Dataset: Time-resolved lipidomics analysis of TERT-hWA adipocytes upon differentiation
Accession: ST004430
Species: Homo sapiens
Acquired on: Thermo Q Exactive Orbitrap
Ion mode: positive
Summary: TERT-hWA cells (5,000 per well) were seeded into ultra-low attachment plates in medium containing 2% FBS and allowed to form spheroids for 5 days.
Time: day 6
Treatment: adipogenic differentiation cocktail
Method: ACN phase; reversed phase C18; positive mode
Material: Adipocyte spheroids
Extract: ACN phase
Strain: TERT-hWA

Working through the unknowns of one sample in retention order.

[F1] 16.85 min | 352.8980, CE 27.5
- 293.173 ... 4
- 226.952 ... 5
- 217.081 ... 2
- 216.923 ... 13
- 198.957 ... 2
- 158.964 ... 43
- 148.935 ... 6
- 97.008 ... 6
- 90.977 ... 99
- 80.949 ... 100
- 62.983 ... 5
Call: Likely inorganic or metal-containing ion.

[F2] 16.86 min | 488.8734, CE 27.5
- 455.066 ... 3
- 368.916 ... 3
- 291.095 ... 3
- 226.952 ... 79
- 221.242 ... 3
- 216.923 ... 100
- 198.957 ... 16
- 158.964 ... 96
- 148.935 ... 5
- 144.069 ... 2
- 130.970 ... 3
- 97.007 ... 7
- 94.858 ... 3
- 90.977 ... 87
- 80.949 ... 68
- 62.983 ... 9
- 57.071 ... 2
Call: Likely inorganic or metal-containing ion.

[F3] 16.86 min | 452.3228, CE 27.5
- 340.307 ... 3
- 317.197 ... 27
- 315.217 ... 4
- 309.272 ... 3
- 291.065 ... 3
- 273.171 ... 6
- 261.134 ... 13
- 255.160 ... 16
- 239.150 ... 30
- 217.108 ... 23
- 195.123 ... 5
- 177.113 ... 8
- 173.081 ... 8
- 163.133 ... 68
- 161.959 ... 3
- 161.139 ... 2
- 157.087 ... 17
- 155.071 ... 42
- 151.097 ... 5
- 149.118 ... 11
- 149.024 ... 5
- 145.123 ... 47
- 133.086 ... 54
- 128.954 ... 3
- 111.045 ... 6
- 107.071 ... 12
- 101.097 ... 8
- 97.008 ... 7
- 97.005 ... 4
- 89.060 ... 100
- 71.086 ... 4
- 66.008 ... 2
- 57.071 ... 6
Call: Likely Bis[2-(2-butoxyethoxy)ethyl] hexandioate, CCCCOCCOCCOC(=O)CCCCC(=O)OCCOCCOCCCC (C22H42O8, [M+NH4]+).
Ranked candidates for C22H42O8 [M+NH4]+: Bis[2-(2-butoxyethoxy)ethyl] hexandioate, CCCCOCCOCCOC(=O)CCCCC(=O)OCCOCCOCCCC, p=72% | not listed, p=28%
Peak assignments: 239.150 = C10H23O6+ | 217.108 = C10H17O5+ | 195.123 = C8H19O5+ | 177.113 = C8H17O4+ | 173.081 = C8H13O4+ | 163.133 = C8H19O3+ (piece *OCCOCCOCCCC) | 157.087 = C8H13O3+ | 155.071 = C8H11O3+ | 151.097 = C6H15O4+ | 149.118 = C7H17O3+ | 149.024 = C8H5O3+ | 145.123 = C8H17O2+ (piece *CCOCCOCCCC) | 133.086 = C6H13O3+ | 111.045 = C6H7O2+ | 107.071 = C4H11O3+ | 101.097 = C6H13O+ (piece *CCOCCCC) | 89.060 = C4H9O2+ | 71.086 = C5H11+ | 57.071 = C4H9+ (piece *CCCC)

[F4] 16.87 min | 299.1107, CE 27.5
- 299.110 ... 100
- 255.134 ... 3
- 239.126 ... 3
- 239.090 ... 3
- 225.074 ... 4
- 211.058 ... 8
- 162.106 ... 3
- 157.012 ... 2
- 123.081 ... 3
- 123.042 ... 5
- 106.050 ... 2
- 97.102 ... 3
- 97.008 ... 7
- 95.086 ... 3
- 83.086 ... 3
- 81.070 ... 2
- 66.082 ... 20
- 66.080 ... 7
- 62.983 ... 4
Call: Tentative composition C12H20NaO7+.

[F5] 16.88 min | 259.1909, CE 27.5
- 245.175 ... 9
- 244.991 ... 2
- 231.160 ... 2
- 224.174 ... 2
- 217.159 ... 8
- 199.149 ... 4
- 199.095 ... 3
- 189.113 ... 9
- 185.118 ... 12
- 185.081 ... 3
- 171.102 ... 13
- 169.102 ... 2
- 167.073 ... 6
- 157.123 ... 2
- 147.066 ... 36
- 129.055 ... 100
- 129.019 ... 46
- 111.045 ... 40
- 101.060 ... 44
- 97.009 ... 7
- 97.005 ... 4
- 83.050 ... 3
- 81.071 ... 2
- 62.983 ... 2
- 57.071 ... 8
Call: C14H27O4+; most likely C14H26O4 as [M+H]+. No structure assigned.
Ranked candidates for C14H26O4 [M+H]+: Diisobutyl adipate, CC(C)COC(=O)CCCCC(=O)OCC(C)C, p=30% | dibutyladipate, CCCCOC(=O)CCCCC(=O)OCCCC, p=21% | not listed, p=49%
Peak assignments: 245.175 = C13H25O4+ (loss of CH2) | 189.113 = C9H17O4+ (loss of C5H10) | 185.118 = C10H17O3+ (loss of C4H10O) | 171.102 = C9H15O3+ (loss of C5H12O) | 147.066 = C6H11O4+ (loss of C8H16) | 129.055 = C6H9O3+ (loss of C8H18O) | 111.045 = C6H7O2+ (loss of C8H20O2) | 101.060 = C5H9O2+ (loss of C9H18O2) | 57.071 = C4H9+

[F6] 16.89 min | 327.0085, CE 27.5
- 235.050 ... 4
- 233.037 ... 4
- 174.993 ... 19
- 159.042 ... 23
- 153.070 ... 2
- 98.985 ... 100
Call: Tentative composition C9H19Cl3O4P+.

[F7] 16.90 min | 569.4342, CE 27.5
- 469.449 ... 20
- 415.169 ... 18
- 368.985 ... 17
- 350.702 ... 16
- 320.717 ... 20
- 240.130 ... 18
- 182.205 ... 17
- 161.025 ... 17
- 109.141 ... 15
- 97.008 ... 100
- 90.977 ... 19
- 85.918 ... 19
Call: Ion formula C35H62KO3+; adduct and structure open. This ion alone may not settle the call. Some main peaks are unassigned, so the spectrum may be mixed.

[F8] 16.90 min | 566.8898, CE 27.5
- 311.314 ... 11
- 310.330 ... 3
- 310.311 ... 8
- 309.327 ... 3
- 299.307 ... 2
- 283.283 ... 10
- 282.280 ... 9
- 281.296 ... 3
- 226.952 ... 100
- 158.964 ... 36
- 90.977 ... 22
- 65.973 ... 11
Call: Reads as salt cluster ion (C8O8F12Na5+).

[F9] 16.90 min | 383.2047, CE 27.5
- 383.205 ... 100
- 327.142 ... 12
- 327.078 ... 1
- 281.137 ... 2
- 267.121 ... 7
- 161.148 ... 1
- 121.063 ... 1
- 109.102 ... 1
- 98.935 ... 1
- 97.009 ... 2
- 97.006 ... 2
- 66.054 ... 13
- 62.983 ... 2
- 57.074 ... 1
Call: Ion formula C18H32NaO7+; adduct and structure open. Likely class: Carboxylic acids and derivatives.
Peak assignments: 383.205 = C18H32NaO7+ precursor | 327.142 = C14H24NaO7+ (loss of C4H8) | 281.137 = C13H22NaO5+ (loss of C5H10O2) | 267.121 = C12H20NaO5+ (loss of C6H12O2) | 121.063 = C6H10NaO+ | 109.102 = C8H13+

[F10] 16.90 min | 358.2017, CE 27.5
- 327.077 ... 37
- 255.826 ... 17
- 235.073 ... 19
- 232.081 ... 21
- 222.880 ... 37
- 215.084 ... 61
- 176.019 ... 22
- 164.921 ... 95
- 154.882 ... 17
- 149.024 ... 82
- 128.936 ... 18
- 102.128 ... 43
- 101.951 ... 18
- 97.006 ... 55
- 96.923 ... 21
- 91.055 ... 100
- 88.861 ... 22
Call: Tentative composition C21H28NO4+. A better scan would help confirm this. Some main peaks are unassigned, so the spectrum may be mixed.

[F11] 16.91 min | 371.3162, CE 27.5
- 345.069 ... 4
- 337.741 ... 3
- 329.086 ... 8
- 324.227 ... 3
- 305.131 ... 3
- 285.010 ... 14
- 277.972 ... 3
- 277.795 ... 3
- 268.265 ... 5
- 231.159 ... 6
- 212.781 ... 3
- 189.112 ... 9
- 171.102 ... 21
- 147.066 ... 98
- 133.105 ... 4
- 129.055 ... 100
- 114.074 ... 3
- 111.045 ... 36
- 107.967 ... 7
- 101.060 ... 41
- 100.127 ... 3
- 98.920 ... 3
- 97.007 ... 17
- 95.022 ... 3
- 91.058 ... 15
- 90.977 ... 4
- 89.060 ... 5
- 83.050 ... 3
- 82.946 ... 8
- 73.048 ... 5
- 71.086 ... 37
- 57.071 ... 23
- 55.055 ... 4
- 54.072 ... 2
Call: [M+H]+ of C22H42O4; best candidate, uncertain: Di(2-ethylhexyl) adipate, CCCCC(CC)COC(=O)CCCCC(=O)OCC(CC)CCCC. Likely class: Fatty Acyls.
Ranked candidates for C22H42O4 [M+H]+: Di(2-ethylhexyl) adipate, CCCCC(CC)COC(=O)CCCCC(=O)OCC(CC)CCCC, p=67% | Dioctyl adipate, CCCCCCCCOC(=O)CCCCC(=O)OCCCCCCCC, p=8% | not listed, p=25%
Peak assignments: 231.159 = C12H23O4+ (loss of C10H20) | 189.112 = C9H17O4+ (loss of C13H26) | 171.102 = C9H15O3+ | 147.066 = C6H11O4+ | 129.055 = C6H9O3+ | 111.045 = C6H7O2+ | 101.060 = C5H9O2+ | 71.086 = C5H11+ | 57.071 = C4H9+

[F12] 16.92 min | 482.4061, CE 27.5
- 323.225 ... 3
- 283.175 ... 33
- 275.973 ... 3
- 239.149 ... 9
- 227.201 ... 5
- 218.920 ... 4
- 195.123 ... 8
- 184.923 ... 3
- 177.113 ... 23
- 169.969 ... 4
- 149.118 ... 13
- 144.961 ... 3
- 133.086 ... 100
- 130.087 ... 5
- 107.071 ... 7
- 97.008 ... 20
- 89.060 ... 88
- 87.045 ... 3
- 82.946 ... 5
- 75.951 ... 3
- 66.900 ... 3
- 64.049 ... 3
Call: C25H56NO7+; most likely C25H52O7 as [M+NH4]+. No structure assigned.
Ranked candidates for C25H52O7 [M+NH4]+: CCCCCCCCCCCCCOCCOCCOCCOCCOCCOCCO, p=27% | CCCCCCCCCCCC(C)OCCOCCOCCOCCOCCOCCO (in silico), p=8% | not listed, p=65%
Peak assignments: 283.175 = C12H27O7+ (loss of C13H29N) | 239.149 = C10H23O6+ | 227.201 = C14H27O2+ | 195.123 = C8H19O5+ | 149.118 = C7H17O3+ | 107.071 = C4H11O3+

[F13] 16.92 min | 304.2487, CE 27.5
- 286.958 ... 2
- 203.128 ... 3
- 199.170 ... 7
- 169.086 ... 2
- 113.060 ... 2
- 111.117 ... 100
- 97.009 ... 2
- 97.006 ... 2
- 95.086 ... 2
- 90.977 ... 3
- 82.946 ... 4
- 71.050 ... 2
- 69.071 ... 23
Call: Likely 2,2,4-Trimethyl-1,3-pentadienol diisobutyrate, CC(C)C(=O)OCC(C)(C)C(OC(=O)C(C)C)C(C)C (C16H30O4, [M+NH4]+). Likely class: Carboxylic acids and derivatives.
Ranked candidates for C16H30O4 [M+NH4]+: 2,2,4-Trimethyl-1,3-pentadienol diisobutyrate, CC(C)C(=O)OCC(C)(C)C(OC(=O)C(C)C)C(C)C, p=87% | (3-butanoyloxy-2,2,4-trimethylpentyl) butanoate, CCCC(=O)OCC(C)(C)C(OC(=O)CCC)C(C)C, p=4% | not listed, p=9%
Peak assignments: 199.170 = C12H23O2+ (loss of C4H11NO2) | 111.117 = C8H15+ (loss of C8H19NO4) | 69.071 = C5H9+

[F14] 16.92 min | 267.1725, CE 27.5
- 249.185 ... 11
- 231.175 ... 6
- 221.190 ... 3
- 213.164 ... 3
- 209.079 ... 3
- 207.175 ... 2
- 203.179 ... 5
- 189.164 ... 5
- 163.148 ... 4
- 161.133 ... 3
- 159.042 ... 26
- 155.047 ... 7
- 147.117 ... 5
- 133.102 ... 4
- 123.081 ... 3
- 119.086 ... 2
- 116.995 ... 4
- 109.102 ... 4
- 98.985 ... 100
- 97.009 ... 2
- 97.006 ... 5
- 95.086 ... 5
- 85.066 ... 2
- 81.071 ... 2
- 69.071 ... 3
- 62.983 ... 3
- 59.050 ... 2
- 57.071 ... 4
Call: [M+H]+ of C12H27O4P; probably Tributyl phosphate, CCCCOP(=O)(OCCCC)OCCCC or a near isomer. Likely class: Organic phosphoric acids and derivatives. The spectrum may be mixed.
Ranked candidates for C12H27O4P [M+H]+: Tributyl phosphate, CCCCOP(=O)(OCCCC)OCCCC, p=38% | Triisobutyl phosphate, CC(C)COP(=O)(OCC(C)C)OCC(C)C, p=4% | not listed, p=58%
Peak assignments: 155.047 = C4H12O4P+ (loss of C8H16) | 147.117 = C11H15+ (loss of CH13O4P) | 98.985 = H4O4P+ (loss of C12H24) | 97.006 = CH6O3P+ (loss of C11H22O) | 95.086 = C7H11+ (loss of C5H17O4P)

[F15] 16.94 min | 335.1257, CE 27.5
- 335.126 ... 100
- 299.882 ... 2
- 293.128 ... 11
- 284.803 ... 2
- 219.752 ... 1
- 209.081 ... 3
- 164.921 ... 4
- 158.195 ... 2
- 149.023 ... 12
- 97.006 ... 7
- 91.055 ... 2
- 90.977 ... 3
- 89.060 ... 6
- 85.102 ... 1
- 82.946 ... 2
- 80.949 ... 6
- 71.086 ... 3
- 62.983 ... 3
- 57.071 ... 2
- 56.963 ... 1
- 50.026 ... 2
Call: Ion formula C19H20NaO4+; adduct and structure open. This ion alone may not settle the call.

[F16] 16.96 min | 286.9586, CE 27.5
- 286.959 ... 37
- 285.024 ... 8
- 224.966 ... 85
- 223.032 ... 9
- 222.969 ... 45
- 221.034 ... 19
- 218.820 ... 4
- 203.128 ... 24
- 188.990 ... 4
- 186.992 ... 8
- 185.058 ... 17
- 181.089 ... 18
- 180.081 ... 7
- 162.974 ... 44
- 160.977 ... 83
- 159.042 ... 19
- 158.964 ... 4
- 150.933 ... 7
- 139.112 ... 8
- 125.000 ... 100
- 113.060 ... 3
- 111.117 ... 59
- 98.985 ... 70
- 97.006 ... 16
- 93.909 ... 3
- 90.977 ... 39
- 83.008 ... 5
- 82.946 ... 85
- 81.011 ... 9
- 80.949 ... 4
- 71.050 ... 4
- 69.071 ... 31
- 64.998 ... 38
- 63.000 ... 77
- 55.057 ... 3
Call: Ion formula C6H13Cl3O4P+; adduct and structure open. The selected precursor is its M+2 isotope peak. The spectrum may be mixed.
